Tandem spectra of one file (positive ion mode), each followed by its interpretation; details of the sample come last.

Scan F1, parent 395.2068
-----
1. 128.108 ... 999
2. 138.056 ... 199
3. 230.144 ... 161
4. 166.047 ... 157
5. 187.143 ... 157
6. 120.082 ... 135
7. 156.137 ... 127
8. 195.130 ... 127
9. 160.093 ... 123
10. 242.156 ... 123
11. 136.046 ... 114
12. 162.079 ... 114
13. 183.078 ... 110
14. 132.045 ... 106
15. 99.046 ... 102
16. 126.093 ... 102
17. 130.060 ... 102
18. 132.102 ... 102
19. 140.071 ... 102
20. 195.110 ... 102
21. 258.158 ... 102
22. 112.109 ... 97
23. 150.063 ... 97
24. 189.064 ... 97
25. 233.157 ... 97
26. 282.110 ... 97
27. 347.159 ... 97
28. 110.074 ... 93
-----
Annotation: Fragments with one fitting formula: 126.093 C7H12NO+, 99.046 C5H7O2+. No formula scored well. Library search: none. Retention time: 15.7 min.

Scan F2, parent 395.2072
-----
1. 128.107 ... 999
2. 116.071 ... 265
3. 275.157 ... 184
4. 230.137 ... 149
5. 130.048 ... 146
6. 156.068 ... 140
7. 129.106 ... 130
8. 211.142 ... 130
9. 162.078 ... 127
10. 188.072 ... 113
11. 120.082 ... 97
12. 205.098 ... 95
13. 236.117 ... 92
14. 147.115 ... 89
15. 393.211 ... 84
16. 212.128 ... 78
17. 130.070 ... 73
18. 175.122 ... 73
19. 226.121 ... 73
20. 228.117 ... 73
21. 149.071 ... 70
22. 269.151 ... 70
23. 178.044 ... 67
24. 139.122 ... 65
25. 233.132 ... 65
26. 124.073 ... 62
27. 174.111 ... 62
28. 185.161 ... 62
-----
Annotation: Fragments with one fitting formula: 116.071 C5H10NO2+. No formula scored well. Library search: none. Retention time: 15.9 min.

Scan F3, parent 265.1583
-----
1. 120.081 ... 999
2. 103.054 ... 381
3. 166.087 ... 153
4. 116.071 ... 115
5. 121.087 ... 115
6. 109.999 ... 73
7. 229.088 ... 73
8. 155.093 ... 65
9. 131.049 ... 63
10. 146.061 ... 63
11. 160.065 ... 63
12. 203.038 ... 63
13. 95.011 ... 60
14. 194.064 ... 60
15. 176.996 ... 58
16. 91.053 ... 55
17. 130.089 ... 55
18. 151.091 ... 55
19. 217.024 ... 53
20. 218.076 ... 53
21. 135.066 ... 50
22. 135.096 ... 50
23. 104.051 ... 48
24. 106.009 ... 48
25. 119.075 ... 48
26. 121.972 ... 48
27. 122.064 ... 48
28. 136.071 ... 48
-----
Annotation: Best ion formula, uncertain: C14H21N2O3+. Likely class: Carboxylic acids and derivatives. Retention time: 16.2 min.
Assigned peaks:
- 166.087: C9H12NO2+
- 146.061: C9H8NO+
- 131.049: C9H7O+
- 120.081: C8H10N+
- 116.071: C5H10NO2+
- 104.051: C7H6N+
- 103.054: C8H7+
- 95.011: C5H3O2+
- 91.053: C7H7+

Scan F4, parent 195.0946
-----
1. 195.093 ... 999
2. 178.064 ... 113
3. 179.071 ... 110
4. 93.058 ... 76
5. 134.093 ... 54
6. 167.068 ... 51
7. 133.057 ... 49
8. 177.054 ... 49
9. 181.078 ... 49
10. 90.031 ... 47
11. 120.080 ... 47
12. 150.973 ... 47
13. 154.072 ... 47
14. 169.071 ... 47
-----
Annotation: Best ion formula, uncertain: C13H11N2+. A better scan would help confirm this. Retention time: 16.2 min.

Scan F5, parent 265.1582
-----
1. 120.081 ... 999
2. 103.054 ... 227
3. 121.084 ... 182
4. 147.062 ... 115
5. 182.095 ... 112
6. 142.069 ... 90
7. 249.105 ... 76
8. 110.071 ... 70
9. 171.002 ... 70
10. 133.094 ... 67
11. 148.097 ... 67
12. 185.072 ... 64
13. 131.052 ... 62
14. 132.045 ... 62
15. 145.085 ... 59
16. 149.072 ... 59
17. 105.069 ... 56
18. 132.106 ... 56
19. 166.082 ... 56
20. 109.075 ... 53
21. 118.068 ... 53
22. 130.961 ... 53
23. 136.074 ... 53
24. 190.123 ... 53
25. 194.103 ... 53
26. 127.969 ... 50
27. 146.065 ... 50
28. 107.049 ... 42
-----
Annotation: Ion C14H21N2O3+, likely [M+H]+ of C14H20N2O3; structure open. Likely class: Carboxylic acids and derivatives. Retention time: 16.2 min.
Assigned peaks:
- 190.123: C12H16NO+
- 185.072: C11H9N2O+
- 149.072: C8H9N2O+
- 148.097: C6H14NO3+
- 145.085: C7H13O3+
- 132.045: C8H6NO+
- 120.081: C8H10N+
- 109.075: C6H9N2+
- 107.049: C7H7O+
- 105.069: C8H9+
- 103.054: C8H7+

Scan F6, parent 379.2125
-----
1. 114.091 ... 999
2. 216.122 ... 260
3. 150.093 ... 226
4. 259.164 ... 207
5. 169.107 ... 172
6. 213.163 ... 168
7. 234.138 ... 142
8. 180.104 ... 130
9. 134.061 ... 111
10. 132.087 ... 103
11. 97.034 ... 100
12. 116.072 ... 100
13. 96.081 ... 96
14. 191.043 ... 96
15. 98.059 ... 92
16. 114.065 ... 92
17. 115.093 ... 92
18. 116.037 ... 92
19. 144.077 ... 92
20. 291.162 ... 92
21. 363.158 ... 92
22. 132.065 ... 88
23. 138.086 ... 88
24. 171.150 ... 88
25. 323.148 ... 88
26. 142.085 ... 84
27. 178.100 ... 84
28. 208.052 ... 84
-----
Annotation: Best ion formula, uncertain: C16H31N2O8+. A better scan would help confirm this. Retention time: 16.6 min.
Assigned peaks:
- 323.148: C12H23N2O8+
- 259.164: C12H23N2O4+
- 216.122: C10H18NO4+
- 171.150: C9H19N2O+
- 150.093: C9H12NO+
- 142.085: C7H12NO2+
- 134.061: C8H8NO+
- 132.065: C5H10NO3+
- 116.072: C5H10NO2+
- 114.091: C6H12NO+
- 98.059: C5H8NO+
- 96.081: C6H10N+

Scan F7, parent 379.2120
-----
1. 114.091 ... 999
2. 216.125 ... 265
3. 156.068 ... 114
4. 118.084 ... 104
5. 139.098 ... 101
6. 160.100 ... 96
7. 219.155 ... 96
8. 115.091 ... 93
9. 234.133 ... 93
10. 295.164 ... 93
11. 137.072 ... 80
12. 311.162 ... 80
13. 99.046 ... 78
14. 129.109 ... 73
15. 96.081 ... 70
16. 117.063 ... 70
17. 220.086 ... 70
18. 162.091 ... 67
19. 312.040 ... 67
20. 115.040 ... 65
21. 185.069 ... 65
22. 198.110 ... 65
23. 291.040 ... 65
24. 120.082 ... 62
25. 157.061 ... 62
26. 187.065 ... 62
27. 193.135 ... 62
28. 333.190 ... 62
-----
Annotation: Best ion formula, uncertain: C16H31N2O8+. A better scan would help confirm this. Retention time: 16.6 min.
Assigned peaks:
- 311.162: C15H23N2O5+
- 295.164: C15H23N2O4+
- 234.133: C10H20NO5+
- 193.135: C11H17N2O+
- 162.091: C10H12NO+
- 157.061: C6H9N2O3+
- 137.072: C7H9N2O+
- 120.082: C8H10N+
- 115.040: C5H7O3+
- 114.091: C6H12NO+
- 99.046: C5H7O2+
- 96.081: C6H10N+

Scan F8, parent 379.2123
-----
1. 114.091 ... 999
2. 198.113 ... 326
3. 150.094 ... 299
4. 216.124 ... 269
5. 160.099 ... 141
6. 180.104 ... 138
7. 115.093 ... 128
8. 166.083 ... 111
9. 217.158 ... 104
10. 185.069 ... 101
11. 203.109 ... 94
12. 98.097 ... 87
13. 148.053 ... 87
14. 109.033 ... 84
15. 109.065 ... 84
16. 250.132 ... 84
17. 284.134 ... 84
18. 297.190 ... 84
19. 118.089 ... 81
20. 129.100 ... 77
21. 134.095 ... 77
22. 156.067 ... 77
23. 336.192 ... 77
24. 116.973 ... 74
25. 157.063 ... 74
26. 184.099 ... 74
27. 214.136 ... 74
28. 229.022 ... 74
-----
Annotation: Best ion formula, uncertain: C16H31N2O8+. A better scan would help confirm this. Retention time: 16.6 min.
Assigned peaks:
- 297.190: C13H29O7+
- 284.134: C10H22NO8+
- 217.158: C15H21O+
- 216.124: C10H18NO4+
- 203.109: C13H15O2+
- 198.113: C10H16NO3+
- 156.067: C7H10NO3+
- 134.095: C9H12N+
- 114.091: C6H12NO+
- 109.065: C7H9O+
- 98.097: C6H12N+

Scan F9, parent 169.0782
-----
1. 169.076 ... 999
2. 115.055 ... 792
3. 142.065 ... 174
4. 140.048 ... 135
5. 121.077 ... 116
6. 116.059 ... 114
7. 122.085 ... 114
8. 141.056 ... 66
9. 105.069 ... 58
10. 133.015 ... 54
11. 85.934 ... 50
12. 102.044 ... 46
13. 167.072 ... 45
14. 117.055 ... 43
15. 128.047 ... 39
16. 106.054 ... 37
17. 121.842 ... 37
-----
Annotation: [M+H]+ of C11H8N2; a weak lead is Norharman, c1ccc2c(c1)[nH]c1cnccc12 or something close to it. Likely class: Indoles and derivatives. Retention time: 16.7 min.
Assigned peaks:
- 142.065: C10H8N+
- 115.055: C9H7+
Chance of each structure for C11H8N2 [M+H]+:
- Norharman, c1ccc2c(c1)[nH]c1cnccc12: 22%
- Carboline, c1ccc2c(c1)[nH]c1ncccc12: 12%
- other: 66%

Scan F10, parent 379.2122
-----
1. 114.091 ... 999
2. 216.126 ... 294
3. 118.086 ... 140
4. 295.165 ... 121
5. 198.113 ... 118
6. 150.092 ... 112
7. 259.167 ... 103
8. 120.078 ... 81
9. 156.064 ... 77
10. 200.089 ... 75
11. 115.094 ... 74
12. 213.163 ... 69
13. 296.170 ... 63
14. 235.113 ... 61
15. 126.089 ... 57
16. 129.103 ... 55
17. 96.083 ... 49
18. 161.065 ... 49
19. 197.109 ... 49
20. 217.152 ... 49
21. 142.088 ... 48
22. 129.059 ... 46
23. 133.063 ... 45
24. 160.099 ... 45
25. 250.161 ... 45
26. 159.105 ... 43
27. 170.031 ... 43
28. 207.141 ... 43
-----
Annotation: Best ion formula, uncertain: C16H31N2O8+. A better scan would help confirm this. Retention time: 16.7 min.
Assigned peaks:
- 296.170: C12H26NO7+
- 295.165: C15H23N2O4+
- 259.167: C12H23N2O4+
- 198.113: C10H16NO3+
- 197.109: C13H13N2+
- 160.099: C7H14NO3+
- 156.064: C7H10NO3+
- 150.092: C9H12NO+
- 142.088: C7H12NO2+
- 133.063: C9H9O+
- 129.103: C6H13N2O+
- 118.086: C5H12NO2+
- 114.091: C6H12NO+

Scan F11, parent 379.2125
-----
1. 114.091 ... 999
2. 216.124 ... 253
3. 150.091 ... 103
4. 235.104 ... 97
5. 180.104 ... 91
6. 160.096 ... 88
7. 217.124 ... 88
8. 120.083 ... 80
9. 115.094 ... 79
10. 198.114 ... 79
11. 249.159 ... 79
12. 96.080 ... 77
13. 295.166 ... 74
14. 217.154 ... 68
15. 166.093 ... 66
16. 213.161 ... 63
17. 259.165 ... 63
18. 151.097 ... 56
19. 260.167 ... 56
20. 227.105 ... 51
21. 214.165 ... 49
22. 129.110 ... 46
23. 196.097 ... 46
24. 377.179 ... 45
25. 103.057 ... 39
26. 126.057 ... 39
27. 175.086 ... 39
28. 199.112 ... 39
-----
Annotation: Best ion formula, uncertain: C16H31N2O8+. A better scan would help confirm this. Retention time: 16.7 min.
Assigned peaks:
- 295.166: C15H23N2O4+
- 259.165: C12H23N2O4+
- 249.159: C14H21N2O2+
- 217.154: C10H21N2O3+
- 217.124: C14H17O2+
- 216.124: C10H18NO4+
- 213.161: C11H21N2O2+
- 198.114: C10H16NO3+
- 196.097: C10H14NO3+
- 180.104: C10H14NO2+
- 160.096: C7H14NO3+
- 151.097: C6H15O4+
- 150.091: C9H12NO+
- 114.091: C6H12NO+
- 96.080: C6H10N+

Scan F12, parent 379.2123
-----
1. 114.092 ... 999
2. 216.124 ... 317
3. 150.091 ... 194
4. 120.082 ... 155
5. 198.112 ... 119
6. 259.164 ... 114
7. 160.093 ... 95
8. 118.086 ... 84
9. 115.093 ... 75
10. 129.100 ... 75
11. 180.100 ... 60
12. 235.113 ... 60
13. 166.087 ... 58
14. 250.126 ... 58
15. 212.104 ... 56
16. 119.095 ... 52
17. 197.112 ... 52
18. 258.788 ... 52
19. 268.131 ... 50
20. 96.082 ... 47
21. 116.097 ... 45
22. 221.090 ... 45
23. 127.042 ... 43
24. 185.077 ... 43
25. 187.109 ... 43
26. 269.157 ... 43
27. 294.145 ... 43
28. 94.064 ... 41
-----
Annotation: Best ion formula, uncertain: C16H31N2O8+. A better scan would help confirm this. Retention time: 16.7 min.
Assigned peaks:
- 269.157: C11H25O7+
- 259.164: C12H23N2O4+
- 216.124: C10H18NO4+
- 198.112: C10H16NO3+
- 197.112: C6H17N2O5+
- 187.109: C8H15N2O3+
- 185.077: C4H13N2O6+
- 166.087: C9H12NO2+
- 150.091: C9H12NO+
- 120.082: C8H10N+
- 118.086: C5H12NO2+
- 114.092: C6H12NO+
- 96.082: C6H10N+
- 94.064: C6H8N+

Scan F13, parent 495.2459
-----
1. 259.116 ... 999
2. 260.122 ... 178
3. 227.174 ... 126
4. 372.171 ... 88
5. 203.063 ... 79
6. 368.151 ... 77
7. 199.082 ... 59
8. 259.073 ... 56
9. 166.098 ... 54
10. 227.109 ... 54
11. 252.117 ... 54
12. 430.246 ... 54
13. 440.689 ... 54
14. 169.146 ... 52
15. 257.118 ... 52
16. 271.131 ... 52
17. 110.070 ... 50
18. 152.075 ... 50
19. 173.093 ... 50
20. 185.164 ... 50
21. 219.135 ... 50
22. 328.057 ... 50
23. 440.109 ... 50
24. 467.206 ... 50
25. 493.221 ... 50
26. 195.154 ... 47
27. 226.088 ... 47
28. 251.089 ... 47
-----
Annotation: Best ion formula, uncertain: C23H35N4O8+. This spectrum alone may not be enough to confirm it. Retention time: 17.3 min.
Assigned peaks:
- 368.151: C21H22NO5+
- 259.073: C13H11N2O4+
- 257.118: C16H17O3+
- 252.117: C8H18N3O6+
- 227.174: C12H23N2O2+
- 227.109: C15H15O2+
- 226.088: C14H12NO2+
- 219.135: C9H19N2O4+
- 185.164: C10H21N2O+
- 173.093: C7H13N2O3+
- 169.146: C8H17N4+
- 166.098: C8H12N3O+
- 110.070: C5H8N3+

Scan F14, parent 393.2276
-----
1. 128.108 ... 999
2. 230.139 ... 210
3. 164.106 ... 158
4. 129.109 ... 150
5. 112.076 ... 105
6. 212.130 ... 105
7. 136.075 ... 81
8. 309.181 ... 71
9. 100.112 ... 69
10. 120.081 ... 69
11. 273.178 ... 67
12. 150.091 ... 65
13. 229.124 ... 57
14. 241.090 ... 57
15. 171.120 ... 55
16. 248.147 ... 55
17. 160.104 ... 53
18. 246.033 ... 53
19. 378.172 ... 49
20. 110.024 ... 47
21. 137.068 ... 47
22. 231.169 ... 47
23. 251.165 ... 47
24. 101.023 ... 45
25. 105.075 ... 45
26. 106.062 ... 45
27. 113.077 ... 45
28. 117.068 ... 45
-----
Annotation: Fragments with one fitting formula: 120.081 C8H10N+, 100.112 C6H14N+. No formula scored well. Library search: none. Retention time: 17.6 min.

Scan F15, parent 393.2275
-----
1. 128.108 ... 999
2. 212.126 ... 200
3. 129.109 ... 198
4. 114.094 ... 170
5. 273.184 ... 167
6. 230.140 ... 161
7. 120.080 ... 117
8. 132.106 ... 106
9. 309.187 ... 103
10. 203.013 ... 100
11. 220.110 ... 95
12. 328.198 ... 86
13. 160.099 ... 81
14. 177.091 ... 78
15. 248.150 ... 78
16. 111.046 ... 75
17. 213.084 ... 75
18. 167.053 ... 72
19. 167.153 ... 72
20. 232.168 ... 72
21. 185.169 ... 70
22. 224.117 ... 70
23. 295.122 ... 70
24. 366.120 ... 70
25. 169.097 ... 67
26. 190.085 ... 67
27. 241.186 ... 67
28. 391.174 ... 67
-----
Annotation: Fragments with one fitting formula: 111.046 C6H7O2+. No formula scored well. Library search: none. Retention time: 17.6 min.

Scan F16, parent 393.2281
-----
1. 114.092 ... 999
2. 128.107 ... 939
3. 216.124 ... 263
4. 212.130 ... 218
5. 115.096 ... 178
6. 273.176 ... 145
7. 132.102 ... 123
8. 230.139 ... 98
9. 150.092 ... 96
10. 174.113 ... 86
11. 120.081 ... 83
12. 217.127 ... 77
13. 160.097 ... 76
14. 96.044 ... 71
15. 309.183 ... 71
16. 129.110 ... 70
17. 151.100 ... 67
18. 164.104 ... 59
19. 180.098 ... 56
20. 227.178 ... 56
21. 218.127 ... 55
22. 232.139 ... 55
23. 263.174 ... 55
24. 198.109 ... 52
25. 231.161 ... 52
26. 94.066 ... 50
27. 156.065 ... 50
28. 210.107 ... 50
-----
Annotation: Fragments with one fitting formula: 120.081 C8H10N+, 94.066 C6H8N+. No formula scored well. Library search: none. Retention time: 17.9 min.

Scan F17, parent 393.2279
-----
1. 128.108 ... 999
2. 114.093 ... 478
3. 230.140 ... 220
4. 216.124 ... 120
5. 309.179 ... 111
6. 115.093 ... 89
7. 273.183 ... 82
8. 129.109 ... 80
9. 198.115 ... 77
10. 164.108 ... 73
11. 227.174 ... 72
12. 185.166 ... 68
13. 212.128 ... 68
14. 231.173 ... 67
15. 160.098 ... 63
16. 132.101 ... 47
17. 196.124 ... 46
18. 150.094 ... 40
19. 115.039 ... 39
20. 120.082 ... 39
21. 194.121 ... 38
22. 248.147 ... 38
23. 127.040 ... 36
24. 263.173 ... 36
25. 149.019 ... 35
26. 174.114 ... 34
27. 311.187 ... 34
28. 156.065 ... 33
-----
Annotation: Best ion formula, uncertain: C17H33N2O8+. Likely class: Carboxylic acids and derivatives. Retention time: 17.9 min.
Assigned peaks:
- 273.183: C13H25N2O4+
- 231.173: C16H23O+
- 230.140: C11H20NO4+
- 227.174: C12H23N2O2+
- 216.124: C10H18NO4+
- 212.128: C11H18NO3+
- 185.166: C10H21N2O+
- 164.108: C10H14NO+
- 160.098: C7H14NO3+
- 132.101: C6H14NO2+
- 128.108: C7H14NO+
- 114.093: C6H12NO+

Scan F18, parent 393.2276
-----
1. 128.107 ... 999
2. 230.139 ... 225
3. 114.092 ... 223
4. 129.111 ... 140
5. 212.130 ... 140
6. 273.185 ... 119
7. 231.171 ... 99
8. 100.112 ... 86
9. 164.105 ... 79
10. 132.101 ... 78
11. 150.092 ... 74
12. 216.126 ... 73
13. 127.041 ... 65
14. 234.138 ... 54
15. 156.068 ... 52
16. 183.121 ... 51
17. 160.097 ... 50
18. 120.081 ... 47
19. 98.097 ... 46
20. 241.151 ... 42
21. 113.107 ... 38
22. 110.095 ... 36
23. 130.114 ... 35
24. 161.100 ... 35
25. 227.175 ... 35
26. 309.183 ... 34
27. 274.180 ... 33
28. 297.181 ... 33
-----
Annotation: Best ion formula, uncertain: C17H33N2O8+. Retention time: 18.0 min.
Assigned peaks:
- 231.171: C11H23N2O3+
- 230.139: C11H20NO4+
- 212.130: C11H18NO3+
- 160.097: C7H14NO3+
- 150.092: C9H12NO+
- 132.101: C6H14NO2+
- 128.107: C7H14NO+
- 127.041: C6H7O3+
- 120.081: C8H10N+
- 114.092: C6H12NO+
- 100.112: C6H14N+
- 98.097: C6H12N+

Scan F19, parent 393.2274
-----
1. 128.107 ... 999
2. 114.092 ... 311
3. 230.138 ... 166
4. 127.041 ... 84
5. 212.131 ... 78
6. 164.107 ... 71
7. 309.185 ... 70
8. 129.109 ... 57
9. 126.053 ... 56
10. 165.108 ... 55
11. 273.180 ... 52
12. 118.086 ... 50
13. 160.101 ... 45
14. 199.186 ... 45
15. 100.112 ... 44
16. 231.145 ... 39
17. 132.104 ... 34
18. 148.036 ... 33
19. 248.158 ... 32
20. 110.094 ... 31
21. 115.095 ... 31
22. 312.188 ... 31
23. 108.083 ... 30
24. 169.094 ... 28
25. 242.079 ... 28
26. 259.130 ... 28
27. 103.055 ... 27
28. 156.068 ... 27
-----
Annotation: Best ion formula, uncertain: C17H33N2O8+. Retention time: 18.0 min.
Assigned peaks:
- 273.180: C13H25N2O4+
- 230.138: C11H20NO4+
- 164.107: C10H14NO+
- 128.107: C7H14NO+
- 118.086: C5H12NO2+
- 114.092: C6H12NO+
- 100.112: C6H14N+

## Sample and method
Organism or sample type: Pseudomonas aeruginosa
Instrument: maXis
Preparation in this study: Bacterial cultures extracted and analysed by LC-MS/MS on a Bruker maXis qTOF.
Treatment: Pseudomonas quinolone signal
Genotype: phzF2 transposon insertion mutant
Strain: PAO1 phzF2 transposon mutant
Title: Paeruginosa PAO1 - PhzF2 metabolomics
